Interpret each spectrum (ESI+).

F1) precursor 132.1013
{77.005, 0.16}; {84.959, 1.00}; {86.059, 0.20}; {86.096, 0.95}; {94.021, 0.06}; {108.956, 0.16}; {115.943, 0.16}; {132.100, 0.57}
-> Mass differences fit CH2O2 to 86.096, C2H6O to 86.059. No formula scored well. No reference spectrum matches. Eluted at 93 s.

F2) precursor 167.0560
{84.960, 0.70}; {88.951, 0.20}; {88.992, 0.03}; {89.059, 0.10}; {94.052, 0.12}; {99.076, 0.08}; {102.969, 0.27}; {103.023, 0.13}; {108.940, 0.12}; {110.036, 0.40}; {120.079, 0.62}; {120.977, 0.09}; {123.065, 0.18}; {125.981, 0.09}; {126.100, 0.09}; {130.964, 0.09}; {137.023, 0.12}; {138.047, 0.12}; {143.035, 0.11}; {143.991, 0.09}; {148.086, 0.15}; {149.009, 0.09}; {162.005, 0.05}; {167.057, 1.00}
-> The ion is C6H7N4O2+. A better scan would help confirm this. Much of the strong signal is not assigned to this ion. Eluted at 91 s.

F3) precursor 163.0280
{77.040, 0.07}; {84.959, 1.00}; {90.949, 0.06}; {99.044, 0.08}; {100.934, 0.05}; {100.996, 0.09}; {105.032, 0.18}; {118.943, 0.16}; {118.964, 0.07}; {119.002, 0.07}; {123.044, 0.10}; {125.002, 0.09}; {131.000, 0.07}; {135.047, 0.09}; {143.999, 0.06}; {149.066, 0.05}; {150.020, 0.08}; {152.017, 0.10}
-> Reads as inorganic or metal-containing ion. A better scan would help confirm this. Eluted at 93 s.

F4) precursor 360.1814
{77.038, 0.06} "C6H5+"; {85.030, 0.11}; {98.973, 0.04}; {105.033, 0.69} "C7H5O+"; {109.024, 0.07}; {116.071, 0.07} "C5H10NO2+"; {129.019, 0.06} "C5H5O4+"; {152.105, 0.06}; {163.076, 1.00} "C10H11O2+"; {165.084, 0.04}; {185.041, 0.04}; {196.868, 0.06}; {199.093, 0.05}; {199.141, 0.07}; {201.007, 0.06}; {213.131, 0.04}; {215.053, 0.06}; {233.063, 0.08}; {242.036, 0.05}; {257.008, 0.05}; {259.032, 0.06}; {260.933, 0.04}; {281.138, 0.05} "C15H21O5+"; {285.022, 0.05}; {303.119, 0.06}; {321.125, 0.07}; {342.107, 0.04}; {358.203, 0.05}
-> Tentative composition C20H26NO5+. Eluted at 93 s.

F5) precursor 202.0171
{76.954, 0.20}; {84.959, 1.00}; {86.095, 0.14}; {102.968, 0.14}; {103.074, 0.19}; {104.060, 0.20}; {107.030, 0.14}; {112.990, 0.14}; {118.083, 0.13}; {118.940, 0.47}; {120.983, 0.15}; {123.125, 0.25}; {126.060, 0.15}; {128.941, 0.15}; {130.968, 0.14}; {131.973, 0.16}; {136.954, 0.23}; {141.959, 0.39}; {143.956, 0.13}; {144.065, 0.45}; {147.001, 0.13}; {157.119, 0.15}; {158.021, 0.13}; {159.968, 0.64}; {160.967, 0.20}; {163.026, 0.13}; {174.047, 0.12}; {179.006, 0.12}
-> No formula scored well. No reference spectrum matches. Eluted at 94 s.

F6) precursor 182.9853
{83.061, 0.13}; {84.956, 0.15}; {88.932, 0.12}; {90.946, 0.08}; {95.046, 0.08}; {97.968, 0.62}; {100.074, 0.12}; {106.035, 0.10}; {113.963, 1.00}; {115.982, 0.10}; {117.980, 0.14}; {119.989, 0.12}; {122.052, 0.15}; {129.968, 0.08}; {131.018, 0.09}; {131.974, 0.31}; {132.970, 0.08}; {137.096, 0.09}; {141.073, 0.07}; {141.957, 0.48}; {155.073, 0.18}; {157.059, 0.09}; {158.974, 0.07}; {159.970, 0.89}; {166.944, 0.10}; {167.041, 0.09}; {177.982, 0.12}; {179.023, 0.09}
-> Reads as inorganic or metal-containing ion. Eluted at 88 s.

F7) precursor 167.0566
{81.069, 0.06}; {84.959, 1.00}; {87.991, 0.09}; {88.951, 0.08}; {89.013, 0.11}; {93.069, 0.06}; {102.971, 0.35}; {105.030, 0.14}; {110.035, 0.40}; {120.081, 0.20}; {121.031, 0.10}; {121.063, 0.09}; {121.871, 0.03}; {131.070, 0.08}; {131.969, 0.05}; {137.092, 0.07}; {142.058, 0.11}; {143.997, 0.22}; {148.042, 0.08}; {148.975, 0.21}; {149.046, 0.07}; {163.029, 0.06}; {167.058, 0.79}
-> Small ions: 110.035 C4H4N3O+. No formula scored well. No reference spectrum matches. Eluted at 90 s.

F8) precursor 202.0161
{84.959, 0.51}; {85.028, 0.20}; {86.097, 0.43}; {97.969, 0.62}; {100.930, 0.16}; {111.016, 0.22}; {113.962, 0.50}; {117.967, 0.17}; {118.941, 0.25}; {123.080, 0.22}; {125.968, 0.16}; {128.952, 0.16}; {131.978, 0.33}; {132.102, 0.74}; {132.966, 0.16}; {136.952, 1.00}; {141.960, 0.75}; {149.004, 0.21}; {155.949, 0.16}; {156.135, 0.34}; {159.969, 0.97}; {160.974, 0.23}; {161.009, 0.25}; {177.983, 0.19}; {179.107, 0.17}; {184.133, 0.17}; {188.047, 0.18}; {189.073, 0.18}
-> Mass differences fit C3H6 to 159.969. Small ions: 85.028 C4H5O2+. No formula scored well. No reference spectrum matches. Eluted at 89 s.

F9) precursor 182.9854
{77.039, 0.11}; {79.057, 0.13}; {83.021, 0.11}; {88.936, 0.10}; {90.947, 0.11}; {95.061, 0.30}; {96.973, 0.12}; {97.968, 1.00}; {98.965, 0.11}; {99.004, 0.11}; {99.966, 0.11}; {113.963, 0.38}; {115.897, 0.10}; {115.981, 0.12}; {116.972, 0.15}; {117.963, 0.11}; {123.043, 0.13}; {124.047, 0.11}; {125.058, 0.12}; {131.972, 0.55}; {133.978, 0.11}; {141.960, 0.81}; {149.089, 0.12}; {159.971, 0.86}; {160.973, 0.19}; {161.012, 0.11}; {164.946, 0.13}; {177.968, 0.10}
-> Reads as inorganic or metal-containing ion. Eluted at 96 s.

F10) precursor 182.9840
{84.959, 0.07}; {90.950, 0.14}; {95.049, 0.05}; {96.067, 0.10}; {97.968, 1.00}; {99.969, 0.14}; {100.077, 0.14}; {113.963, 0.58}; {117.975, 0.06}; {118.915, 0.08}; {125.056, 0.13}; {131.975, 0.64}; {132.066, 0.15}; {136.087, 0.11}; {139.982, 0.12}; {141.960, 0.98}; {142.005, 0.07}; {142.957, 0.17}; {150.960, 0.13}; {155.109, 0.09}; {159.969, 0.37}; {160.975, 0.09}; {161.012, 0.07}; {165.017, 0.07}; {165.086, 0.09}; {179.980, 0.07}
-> Reads as inorganic or metal-containing ion. Eluted at 90 s.

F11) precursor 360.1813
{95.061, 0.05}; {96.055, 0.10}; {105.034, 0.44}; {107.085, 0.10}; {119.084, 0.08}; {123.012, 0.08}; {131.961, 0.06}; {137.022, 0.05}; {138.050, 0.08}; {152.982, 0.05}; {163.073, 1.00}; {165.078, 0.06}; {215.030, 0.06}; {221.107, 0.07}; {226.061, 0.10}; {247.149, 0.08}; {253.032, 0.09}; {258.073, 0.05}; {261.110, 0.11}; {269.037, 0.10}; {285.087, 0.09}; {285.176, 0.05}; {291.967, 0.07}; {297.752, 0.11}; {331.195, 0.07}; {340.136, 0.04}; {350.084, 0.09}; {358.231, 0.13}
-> Tentative composition C20H26NO5+. A better scan would help confirm this. Much of the strong signal is not assigned to this ion. Eluted at 92 s.

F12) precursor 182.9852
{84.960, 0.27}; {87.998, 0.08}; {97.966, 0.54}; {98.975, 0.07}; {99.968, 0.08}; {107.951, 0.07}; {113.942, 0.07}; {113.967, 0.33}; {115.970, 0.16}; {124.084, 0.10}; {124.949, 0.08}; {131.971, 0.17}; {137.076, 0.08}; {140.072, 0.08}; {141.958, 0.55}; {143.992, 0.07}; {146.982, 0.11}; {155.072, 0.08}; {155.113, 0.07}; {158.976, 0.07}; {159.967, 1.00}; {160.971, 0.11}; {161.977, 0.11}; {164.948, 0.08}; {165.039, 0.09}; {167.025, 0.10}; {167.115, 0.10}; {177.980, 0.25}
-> Reads as inorganic or metal-containing ion. Eluted at 97 s.

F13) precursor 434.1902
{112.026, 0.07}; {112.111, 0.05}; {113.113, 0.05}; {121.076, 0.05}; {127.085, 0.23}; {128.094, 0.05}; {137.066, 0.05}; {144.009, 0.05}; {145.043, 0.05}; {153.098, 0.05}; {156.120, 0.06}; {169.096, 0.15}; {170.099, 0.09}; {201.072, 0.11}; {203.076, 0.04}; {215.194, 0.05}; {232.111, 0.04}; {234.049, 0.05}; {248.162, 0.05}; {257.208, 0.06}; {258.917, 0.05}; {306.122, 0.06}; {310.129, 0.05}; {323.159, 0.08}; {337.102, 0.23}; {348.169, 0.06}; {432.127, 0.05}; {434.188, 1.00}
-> Tentative composition C25H28N3O2S+. A better scan would help confirm this. Eluted at 95 s.

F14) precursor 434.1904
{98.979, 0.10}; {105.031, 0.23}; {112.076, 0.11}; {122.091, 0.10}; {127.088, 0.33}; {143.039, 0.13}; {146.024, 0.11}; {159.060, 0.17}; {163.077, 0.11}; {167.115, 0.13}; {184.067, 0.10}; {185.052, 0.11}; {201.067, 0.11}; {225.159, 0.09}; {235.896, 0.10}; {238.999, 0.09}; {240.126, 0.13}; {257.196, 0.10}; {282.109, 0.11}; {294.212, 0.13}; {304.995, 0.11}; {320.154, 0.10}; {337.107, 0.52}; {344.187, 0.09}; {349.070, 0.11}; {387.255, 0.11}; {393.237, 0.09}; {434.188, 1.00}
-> Tentative composition C25H28N3O2S+. A better scan would help confirm this. Eluted at 92 s.

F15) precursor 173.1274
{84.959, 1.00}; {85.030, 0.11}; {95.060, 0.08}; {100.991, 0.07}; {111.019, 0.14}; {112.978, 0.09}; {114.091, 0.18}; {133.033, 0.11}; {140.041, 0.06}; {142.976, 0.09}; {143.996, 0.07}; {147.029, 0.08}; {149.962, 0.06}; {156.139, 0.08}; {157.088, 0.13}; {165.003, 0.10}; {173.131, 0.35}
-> Small ions: 114.091 C6H12NO+. No formula scored well. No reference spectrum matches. Eluted at 96 s.

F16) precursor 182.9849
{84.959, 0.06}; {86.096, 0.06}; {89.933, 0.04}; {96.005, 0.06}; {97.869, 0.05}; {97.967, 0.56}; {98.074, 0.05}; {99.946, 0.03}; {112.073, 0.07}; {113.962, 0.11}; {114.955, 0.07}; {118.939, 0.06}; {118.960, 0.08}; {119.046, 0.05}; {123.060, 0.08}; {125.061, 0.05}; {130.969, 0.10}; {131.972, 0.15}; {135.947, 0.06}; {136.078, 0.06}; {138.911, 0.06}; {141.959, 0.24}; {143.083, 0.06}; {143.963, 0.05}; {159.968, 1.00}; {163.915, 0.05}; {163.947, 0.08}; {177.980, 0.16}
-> Reads as inorganic or metal-containing ion. Eluted at 89 s.

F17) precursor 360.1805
{95.058, 0.03}; {105.033, 0.72} "C7H5O+"; {106.034, 0.10}; {116.996, 0.09}; {131.056, 0.08}; {145.969, 0.06}; {155.972, 0.08}; {163.075, 1.00} "C10H11O2+"; {164.078, 0.16}; {176.974, 0.06}; {179.141, 0.07}; {181.042, 0.12}; {200.057, 0.11}; {211.120, 0.10}; {212.923, 0.06}; {217.119, 0.06}; {244.875, 0.08}; {261.110, 0.11}; {269.183, 0.05}; {270.966, 0.07}; {275.145, 0.11}; {287.161, 0.07}; {291.014, 0.09}; {299.203, 0.08}; {310.980, 0.06}; {332.224, 0.08}; {354.054, 0.07}
-> Tentative composition C20H26NO5+. Eluted at 91 s.

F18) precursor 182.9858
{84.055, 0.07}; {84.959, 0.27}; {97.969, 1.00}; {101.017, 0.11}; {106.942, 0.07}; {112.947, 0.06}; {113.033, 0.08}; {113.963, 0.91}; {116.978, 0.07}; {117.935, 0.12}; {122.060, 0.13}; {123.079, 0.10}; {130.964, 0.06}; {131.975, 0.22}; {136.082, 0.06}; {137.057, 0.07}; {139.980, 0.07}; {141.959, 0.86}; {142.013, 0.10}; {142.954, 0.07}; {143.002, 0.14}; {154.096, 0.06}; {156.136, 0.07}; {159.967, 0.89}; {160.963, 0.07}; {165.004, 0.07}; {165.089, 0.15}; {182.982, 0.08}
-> Reads as inorganic or metal-containing ion. A better scan would help confirm this. Eluted at 98 s.

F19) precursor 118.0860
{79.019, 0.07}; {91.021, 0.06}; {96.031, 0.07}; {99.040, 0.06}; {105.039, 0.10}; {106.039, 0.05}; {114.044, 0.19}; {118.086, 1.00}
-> Tentative composition C5H12NO2+. A better scan would help confirm this. Eluted at 89 s.

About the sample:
Sample origin: Homo sapiens
Acquired on: maXis
Study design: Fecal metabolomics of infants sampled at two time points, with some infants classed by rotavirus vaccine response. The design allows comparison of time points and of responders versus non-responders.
Material: stool
Recent antibiotic use: <1 month
Extract: ethanol extraction
Data set: CMI - UVA Fecal Metabolomics 10.11.2018
